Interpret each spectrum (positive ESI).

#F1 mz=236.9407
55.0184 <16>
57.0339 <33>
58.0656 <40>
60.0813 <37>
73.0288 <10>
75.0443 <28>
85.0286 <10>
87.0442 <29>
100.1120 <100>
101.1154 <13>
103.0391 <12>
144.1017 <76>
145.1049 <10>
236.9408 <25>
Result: No annotation. tR 15 s.

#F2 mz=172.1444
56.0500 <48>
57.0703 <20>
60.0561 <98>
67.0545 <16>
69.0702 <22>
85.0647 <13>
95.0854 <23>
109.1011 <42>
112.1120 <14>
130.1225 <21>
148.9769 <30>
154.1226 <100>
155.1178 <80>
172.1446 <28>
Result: Likely formula C8H17N3O ([M+H]+, ion C8H18N3O+). tR 42 s.
Peak assignments: 56.0500 C3H6N+ loss of C5H12N2O; 57.0703 C4H9+ loss of C4H9N3O; 67.0545 C5H7+ loss of C3H11N3O; 69.0702 C5H9+ loss of C3H9N3O; 85.0647 C5H9O+ loss of C3H9N3; 95.0854 C7H11+ loss of CH7N3O; 112.1120 C7H14N+ loss of CH4N2O; 130.1225 C7H16NO+ loss of CH2N2; 155.1178 C8H15N2O+ loss of NH3; 172.1446 C8H18N3O+ (precursor)

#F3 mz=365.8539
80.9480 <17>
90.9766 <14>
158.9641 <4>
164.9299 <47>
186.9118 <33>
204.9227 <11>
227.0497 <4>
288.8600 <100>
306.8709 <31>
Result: Reads as inorganic or metal-containing ion. tR 18 s.

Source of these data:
Source given for the study: environmental samples
Instrument: Q Exactive
Preparation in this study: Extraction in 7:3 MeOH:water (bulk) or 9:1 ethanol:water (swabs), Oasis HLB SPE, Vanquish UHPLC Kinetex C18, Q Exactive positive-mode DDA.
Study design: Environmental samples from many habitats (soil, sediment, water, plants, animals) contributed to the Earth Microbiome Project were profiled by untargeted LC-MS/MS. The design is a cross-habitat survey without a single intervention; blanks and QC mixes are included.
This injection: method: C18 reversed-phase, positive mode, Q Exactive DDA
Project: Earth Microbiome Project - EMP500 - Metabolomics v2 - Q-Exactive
